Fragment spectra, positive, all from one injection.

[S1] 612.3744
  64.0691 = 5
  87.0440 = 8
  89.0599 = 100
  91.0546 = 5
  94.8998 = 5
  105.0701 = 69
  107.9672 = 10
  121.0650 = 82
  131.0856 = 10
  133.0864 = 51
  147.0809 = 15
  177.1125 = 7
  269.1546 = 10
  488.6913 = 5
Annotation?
C32H54NO10+; most likely C32H50O10 as [M+NH4]+. No structure assigned. (p = 0.88). Eluted at 5.1 min.
Structure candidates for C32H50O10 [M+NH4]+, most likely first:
CC(c1ccccc1)c1ccc(OCCOCCOCCOCCOCCOCCOCCOCCOCCO)cc1 (in silico): 0.09
OCCOCCOCCOCCOCCOCCOCCOCCOCCOc1ccccc1CCc1ccccc1 (in silico): 0.03
other: 0.88
Peaks:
87.0440 = C4H7O2+
89.0599 = C4H9O2+
91.0546 = C7H7+
105.0701 = C8H9+
121.0650 = C8H9O+
131.0856 = C10H11+
133.0864 = C6H13O3+
147.0809 = C10H11O+
177.1125 = C8H17O4+
269.1546 = C18H21O2+

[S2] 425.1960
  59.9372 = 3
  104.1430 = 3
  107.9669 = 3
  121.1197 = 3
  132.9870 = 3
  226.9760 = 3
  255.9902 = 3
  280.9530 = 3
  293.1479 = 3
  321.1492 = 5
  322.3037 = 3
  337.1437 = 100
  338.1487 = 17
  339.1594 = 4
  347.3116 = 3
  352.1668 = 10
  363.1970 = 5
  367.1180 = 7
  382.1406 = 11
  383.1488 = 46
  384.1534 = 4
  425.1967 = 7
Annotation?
Best ion formula, uncertain: C25H29O6+. (p = 0.62). Eluted at 5.3 min.
Peaks:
321.1492 = C21H21O3+
337.1437 = C21H21O4+ loss of C4H8O2
339.1594 = C21H23O4+ loss of C4H6O2
352.1668 = C22H24O4+•
363.1970 = C24H27O3+ loss of CH2O3
367.1180 = C21H19O6+ loss of C4H10
382.1406 = C22H22O6+•
383.1488 = C22H23O6+ loss of C3H6
425.1967 = C25H29O6+ precursor

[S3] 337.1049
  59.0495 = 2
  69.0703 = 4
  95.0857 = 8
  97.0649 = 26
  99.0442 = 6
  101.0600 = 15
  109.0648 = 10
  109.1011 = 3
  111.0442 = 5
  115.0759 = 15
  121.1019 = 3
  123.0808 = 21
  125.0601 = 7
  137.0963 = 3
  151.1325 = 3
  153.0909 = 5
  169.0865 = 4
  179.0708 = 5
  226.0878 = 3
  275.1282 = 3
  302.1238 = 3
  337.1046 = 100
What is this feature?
Best ion formula, uncertain: C18H18NaO5+. A better scan would help confirm this. (p = 0.90). Eluted at 5.3 min.
Structure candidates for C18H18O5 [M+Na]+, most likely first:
[1-(4-methoxyphenyl)-1-oxopropan-2-yl] 2-phenoxyacetate, COc1ccc(C(=O)C(C)OC(=O)COc2ccccc2)cc1: 0.12
4-[(E)-2-(3,4,5-trimethoxyphenyl)ethenyl]benzoic acid, COc1cc(C=Cc2ccc(C(=O)O)cc2)cc(OC)c1OC: 0.04
O=C(O)CC1COc2cc(OCCOc3ccccc3)ccc21: 0.04
other: 0.80
Peaks:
59.0495 = C3H7O+
69.0703 = C5H9+
95.0857 = C7H11+
97.0649 = C6H9O+
99.0442 = C5H7O2+
101.0600 = C5H9O2+
109.0648 = C7H9O+
109.1011 = C8H13+
111.0442 = C6H7O2+
115.0759 = C6H11O2+
121.1019 = C9H13+
125.0601 = C7H9O2+
137.0963 = C9H13O+
153.0909 = C9H13O2+
169.0865 = C9H13O3+
179.0708 = C10H11O3+
337.1046 = C18H18NaO5+ precursor

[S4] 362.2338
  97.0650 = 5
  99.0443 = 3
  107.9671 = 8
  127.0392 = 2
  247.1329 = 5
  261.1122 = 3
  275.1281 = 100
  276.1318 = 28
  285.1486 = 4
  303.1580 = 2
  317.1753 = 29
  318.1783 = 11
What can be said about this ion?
Best ion formula, uncertain: C21H32NO4+. The call may need more than this one scan. (p = 0.54). Eluted at 5.2 min.
Peaks:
97.0650 = C6H9O+
247.1329 = C15H19O3+
275.1281 = C16H19O4+ loss of C5H13N
285.1486 = C18H21O3+ loss of C3H11NO
317.1753 = C19H25O4+ loss of C2H7N

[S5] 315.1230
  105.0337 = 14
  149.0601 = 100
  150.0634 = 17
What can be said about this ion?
Likely Diethylene glycol dibenzoate, O=C(OCCOCCOC(=O)c1ccccc1)c1ccccc1 (C18H18O5, [M+H]+). (p = 0.84). Eluted at 5.3 min.
Structure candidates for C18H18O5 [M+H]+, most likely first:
Diethylene glycol dibenzoate, O=C(OCCOCCOC(=O)c1ccccc1)c1ccccc1: 0.84
other: 0.16
Peaks:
105.0337 = C7H5O+ benzoyl
149.0601 = C9H9O2+ (*CCOC(=O)c1ccccc1)

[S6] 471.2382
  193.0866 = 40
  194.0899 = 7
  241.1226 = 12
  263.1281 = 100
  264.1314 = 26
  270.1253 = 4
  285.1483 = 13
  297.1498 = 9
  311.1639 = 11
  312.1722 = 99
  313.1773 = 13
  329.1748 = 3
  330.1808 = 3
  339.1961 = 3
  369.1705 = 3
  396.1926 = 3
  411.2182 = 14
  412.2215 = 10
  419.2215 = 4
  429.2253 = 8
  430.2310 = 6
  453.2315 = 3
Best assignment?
Best ion formula, uncertain: C27H35O7+. (p = 0.54). Eluted at 5.4 min.
Peaks:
193.0866 = C11H13O3+
241.1226 = C16H17O2+
263.1281 = C15H19O4+
285.1483 = C18H21O3+
297.1498 = C19H21O3+
311.1639 = C20H23O3+
312.1722 = C20H24O3+•
411.2182 = C25H31O5+ loss of C2H4O2

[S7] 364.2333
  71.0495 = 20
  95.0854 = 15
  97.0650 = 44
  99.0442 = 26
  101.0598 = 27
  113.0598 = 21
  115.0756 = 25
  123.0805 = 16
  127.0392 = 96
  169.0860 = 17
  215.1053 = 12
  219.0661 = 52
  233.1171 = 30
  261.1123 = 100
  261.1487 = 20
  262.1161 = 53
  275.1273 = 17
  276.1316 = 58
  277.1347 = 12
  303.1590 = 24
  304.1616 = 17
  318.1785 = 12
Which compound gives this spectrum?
Best ion formula, uncertain: C17H34NO7+. Another ion of the same compound would help confirm this. Much of the strong signal is not assigned to this ion. Eluted at 5.2 min.

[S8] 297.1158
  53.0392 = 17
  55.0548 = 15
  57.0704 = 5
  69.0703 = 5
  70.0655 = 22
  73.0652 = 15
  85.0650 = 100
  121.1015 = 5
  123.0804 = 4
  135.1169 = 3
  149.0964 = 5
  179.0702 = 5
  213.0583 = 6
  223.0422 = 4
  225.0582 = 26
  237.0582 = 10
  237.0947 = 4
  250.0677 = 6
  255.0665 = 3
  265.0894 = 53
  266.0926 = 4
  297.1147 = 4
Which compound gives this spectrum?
Precursor loses CH4O to 265.0894. By mass alone: 149.0964 C10H13O+, 121.1015 C9H13+, 85.0650 C5H9O+, 73.0652 C4H9O+, 70.0655 C4H8N+, 55.0548 C4H7+, 53.0392 C4H5+. Commonly read as 70.0655 (proline immonium), though other structures fit. Eluted at 5.4 min.

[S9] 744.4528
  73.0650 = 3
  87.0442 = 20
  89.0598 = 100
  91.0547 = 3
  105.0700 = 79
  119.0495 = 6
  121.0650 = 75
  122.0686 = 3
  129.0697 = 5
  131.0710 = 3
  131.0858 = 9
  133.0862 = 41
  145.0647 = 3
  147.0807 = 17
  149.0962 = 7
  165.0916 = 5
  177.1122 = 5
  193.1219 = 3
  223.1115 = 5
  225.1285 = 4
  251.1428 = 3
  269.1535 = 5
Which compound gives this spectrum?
C38H66NO13+; most likely C38H62O13 as [M+NH4]+. No structure assigned. (p = 0.88). Eluted at 5.1 min.
Peaks:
87.0442 = C4H7O2+
89.0598 = C4H9O2+
105.0700 = C8H9+
119.0495 = C8H7O+
121.0650 = C8H9O+
129.0697 = C10H9+
131.0858 = C10H11+
133.0862 = C6H13O3+
147.0807 = C10H11O+
149.0962 = C10H13O+
165.0916 = C10H13O2+
177.1122 = C8H17O4+
223.1115 = C16H15O+
269.1535 = C18H21O2+

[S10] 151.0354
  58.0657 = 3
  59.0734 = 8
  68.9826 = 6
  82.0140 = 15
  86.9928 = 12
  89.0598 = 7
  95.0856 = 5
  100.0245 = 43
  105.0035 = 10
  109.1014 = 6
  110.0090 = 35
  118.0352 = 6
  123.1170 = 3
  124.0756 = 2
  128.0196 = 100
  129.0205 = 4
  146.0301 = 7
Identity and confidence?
Likely magnesium adduct ion: MgC5H7N2O2+. (p = 0.79). Eluted at 5.2 min.

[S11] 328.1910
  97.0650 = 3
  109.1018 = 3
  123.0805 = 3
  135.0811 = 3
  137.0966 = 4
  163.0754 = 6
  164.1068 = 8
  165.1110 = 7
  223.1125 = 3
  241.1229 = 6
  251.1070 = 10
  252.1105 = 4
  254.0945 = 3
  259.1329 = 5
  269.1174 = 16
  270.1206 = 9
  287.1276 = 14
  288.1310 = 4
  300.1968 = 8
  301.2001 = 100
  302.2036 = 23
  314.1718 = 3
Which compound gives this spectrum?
The ion is C20H26NO3+. A better scan would help confirm this. Much of the strong signal is not assigned to this ion. Eluted at 5.3 min.

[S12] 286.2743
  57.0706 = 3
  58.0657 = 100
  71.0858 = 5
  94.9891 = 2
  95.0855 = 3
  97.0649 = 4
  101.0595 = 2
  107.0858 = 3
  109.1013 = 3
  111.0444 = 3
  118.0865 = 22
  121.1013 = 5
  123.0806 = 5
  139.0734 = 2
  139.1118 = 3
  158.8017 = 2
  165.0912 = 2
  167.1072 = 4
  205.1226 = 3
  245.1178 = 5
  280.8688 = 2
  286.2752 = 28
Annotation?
C17H36NO2+; most likely C17H35NO2 as [M+H]+. No structure assigned. (p = 0.77). Eluted at 5.2 min.
Peaks:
58.0657 = C3H8N+
71.0858 = C5H11+
118.0865 = C5H12NO2+
121.1013 = C9H13+
286.2752 = C17H36NO2+ precursor

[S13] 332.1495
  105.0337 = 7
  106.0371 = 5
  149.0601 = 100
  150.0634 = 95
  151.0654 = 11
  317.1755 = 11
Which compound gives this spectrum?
The ion is C18H22NO5+. A better scan would help confirm this. Much of the strong signal is not assigned to this ion. Eluted at 5.3 min.

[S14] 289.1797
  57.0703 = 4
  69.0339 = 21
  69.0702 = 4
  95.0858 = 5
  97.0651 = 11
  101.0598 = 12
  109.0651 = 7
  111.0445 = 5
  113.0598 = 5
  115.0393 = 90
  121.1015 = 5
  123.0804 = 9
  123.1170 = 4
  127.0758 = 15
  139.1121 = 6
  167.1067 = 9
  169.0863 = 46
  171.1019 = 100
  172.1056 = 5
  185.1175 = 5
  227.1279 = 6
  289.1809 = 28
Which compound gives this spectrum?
Best ion formula, uncertain: C18H25O3+. (p = 0.80). Eluted at 5.3 min.
Peaks:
69.0339 = C4H5O+
95.0858 = C7H11+
97.0651 = C6H9O+
101.0598 = C5H9O2+
109.0651 = C7H9O+
111.0445 = C6H7O2+
113.0598 = C6H9O2+
115.0393 = C5H7O3+
121.1015 = C9H13+
127.0758 = C7H11O2+
139.1121 = C9H15O+
167.1067 = C10H15O2+
169.0863 = C9H13O3+
171.1019 = C9H15O3+
185.1175 = C10H17O3+
289.1809 = C18H25O3+ precursor

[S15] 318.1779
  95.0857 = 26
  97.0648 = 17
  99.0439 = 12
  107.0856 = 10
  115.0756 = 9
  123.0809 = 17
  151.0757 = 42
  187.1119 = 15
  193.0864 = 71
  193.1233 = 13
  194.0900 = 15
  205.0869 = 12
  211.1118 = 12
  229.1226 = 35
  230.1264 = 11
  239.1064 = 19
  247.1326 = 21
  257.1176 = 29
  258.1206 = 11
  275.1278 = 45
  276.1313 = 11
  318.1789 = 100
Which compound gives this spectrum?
Best ion formula, uncertain: C19H25O4+. The selected precursor is its M+1 isotope peak. (p = 0.82). Eluted at 5.3 min.

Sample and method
Source: Homo sapiens
Mass spectrometer: Q Exactive
Treatment: peroxymonosulfate bleaching
Material: tooth crown (enamel and dentin)
Method: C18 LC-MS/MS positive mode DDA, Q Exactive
Study: phase 3 300 human teeth samples
Keywords: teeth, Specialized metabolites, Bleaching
